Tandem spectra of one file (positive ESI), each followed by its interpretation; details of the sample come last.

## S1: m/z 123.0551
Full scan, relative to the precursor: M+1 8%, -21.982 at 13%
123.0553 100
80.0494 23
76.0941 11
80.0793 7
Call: Ion C6H7N2O+, likely [M+H]+ of C6H6N2O; structure open. RT = 555 s Energy setting: 50.
Structure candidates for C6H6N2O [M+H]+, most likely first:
  Nicotinamide, NC(=O)c1cccnc1, p=0.43
  Isonicotinamide, NC(=O)c1ccncc1, p=0.11
  4H-pyrrolo[1,2-e][1,2,5]oxadiazine, C1=NOc2cccn2C1, p=0.06
  not listed, p=0.40
Peaks:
  80.0494: C5H6N+ loss of HNCO
  123.0553: precursor

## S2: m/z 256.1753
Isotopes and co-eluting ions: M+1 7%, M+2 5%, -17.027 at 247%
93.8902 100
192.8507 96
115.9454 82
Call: Composition C10H26NO6+; not identified further. Another ion of the same compound would help confirm this. Some main peaks are unassigned, so the spectrum may be mixed. RT = 557 s Energy setting: 50.

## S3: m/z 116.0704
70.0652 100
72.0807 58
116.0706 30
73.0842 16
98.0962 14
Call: Likely Proline, O=C(O)C1CCCN1 or a close isomer (C5H9NO2, [M+H]+). The spectrum may be mixed. RT = 559 s Energy setting: 50.
Structure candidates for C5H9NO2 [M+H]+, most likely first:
  Proline, O=C(O)C1CCCN1, p=0.47
  not listed, p=0.53
Peaks:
  70.0652: C4H8N+ loss of CH2O2
  72.0807: C4H10N+ loss of CO2
  116.0706: precursor

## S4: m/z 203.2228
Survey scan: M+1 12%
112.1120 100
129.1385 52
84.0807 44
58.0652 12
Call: Best structure, with high confidence: Spermine, NCCCNCCCCNCCCN (C10H26N4, [M+H]+). RT = 556 s Energy setting: 50.
Structure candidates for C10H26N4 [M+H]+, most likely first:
  Spermine, NCCCNCCCCNCCCN, p=0.93
  not listed, p=0.07
Peaks:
  58.0652: C3H8N+ loss of C7H19N3
  84.0807: C5H10N+ loss of C5H17N3
  129.1385: C7H17N2+ loss of C3H10N2

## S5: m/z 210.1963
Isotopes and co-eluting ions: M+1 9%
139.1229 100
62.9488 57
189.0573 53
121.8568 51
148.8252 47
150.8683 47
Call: Ion formula probably C12H24N3+. A better scan would help confirm this. Some main peaks are unassigned, so the spectrum may be mixed. RT = 555 s Energy setting: 50.

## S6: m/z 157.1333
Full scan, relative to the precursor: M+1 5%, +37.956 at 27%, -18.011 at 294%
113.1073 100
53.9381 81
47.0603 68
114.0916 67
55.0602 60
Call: Ion C8H17N2O+, likely [M+H]+ of C8H16N2O; structure open. RT = 558 s Energy setting: 50.
Peaks:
  113.1073: C6H13N2+ loss of C2H4O
  114.0916: C6H12NO+ loss of C2H5N

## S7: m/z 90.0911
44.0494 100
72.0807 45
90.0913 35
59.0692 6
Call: Ion C4H12NO+, likely [M+H]+ of C4H11NO; structure open. Class: Organonitrogen compounds. The spectrum may be mixed. RT = 558 s Energy setting: 50.
Structure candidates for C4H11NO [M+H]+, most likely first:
  Dimethylethanolamine, CN(C)CCO, p=0.43
  2-(ethylamino)ethanol, CCNCCO, p=0.05
  not listed, p=0.52
Peaks:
  44.0494: C2H6N+ loss of C2H6O
  72.0807: C4H10N+ loss of H2O
  90.0913: precursor

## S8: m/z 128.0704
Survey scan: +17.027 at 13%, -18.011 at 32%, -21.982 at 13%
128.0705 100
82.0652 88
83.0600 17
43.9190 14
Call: Ion C6H10NO2+, likely [M+H]+ of C6H9NO2; structure open. RT = 557 s Energy setting: 50.
Structure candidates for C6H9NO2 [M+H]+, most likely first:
  2,3,4,5-tetrahydropyridine-2-carboxylic acid, O=C(O)C1CCCC=N1, p=0.13
  4-Methylene-proline, C=C1CNC(C(=O)O)C1, p=0.05
  not listed, p=0.82
Peaks:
  82.0652: C5H8N+ loss of CH2O2
  128.0705: precursor

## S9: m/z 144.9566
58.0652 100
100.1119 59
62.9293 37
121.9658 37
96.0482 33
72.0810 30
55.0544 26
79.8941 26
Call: Likely inorganic or metal-containing ion. The spectrum may be mixed. RT = 557 s Energy setting: 50.

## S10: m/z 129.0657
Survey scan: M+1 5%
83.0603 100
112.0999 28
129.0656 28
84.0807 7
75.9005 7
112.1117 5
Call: Ion C5H9N2O2+, likely [M+H]+ of C5H8N2O2; structure open. Class: Carboxylic acids and derivatives. RT = 558 s Energy setting: 50.
Peaks:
  83.0603: C4H7N2+ loss of CH2O2
  129.0656: precursor

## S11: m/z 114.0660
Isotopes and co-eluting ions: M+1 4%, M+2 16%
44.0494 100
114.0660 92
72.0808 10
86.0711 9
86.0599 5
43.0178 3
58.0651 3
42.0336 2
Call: Likely Creatinine, CN1CC(=O)NC1=N (C4H7N3O, [M+H]+). Class: Carboxylic acids and derivatives. RT = 557 s Energy setting: 50.
Structure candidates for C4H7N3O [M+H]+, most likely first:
  Creatinine, CN1CC(=O)NC1=N, p=0.87
  not listed, p=0.13
Peaks:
  44.0494: C2H6N+ loss of C2H2N2O
  86.0711: C3H8N3+ loss of CO
  114.0660: precursor

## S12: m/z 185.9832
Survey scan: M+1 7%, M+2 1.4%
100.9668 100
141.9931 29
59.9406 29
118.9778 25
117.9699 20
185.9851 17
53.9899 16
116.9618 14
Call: Likely inorganic or metal-containing ion. RT = 558 s Energy setting: 50.

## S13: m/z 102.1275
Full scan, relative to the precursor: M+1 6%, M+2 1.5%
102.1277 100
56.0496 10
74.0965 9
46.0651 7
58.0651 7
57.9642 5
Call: Ion C6H16N+, likely [M+H]+ of C6H15N; structure open. Class: Organonitrogen compounds. RT = 559 s Energy setting: 50.
Structure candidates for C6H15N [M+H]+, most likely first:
  Triethylamine, CCN(CC)CC, p=0.41
  hexylamine, CCCCCCN, p=0.20
  methanidyl(pentan-2-yl)azanium, [CH2-][NH2+]C(C)CCC, p=0.08
  not listed, p=0.31
Peaks:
  46.0651: C2H8N+ loss of C4H8
  58.0651: C3H8N+ loss of C3H8
  74.0965: C4H12N+ loss of C2H4
  102.1277: precursor

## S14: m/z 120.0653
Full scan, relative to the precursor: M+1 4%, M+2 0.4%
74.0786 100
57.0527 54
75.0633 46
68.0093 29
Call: Ion formula probably C4H10NO3+. Some main peaks are unassigned, so the spectrum may be mixed. RT = 556 s Energy setting: 50.

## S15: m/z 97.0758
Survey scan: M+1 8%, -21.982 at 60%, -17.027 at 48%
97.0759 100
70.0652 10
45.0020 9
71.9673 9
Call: Composition C5H9N2+; not identified further. RT = 559 s Energy setting: 50.

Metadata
Species: Homo sapiens (uninfected)
Mass spectrometer: Thermo Orbitrap Exploris 240
Time: 8 h
Material: red blood cells
Treatment: vehicle (DMSO)
Health: uninfected
Sample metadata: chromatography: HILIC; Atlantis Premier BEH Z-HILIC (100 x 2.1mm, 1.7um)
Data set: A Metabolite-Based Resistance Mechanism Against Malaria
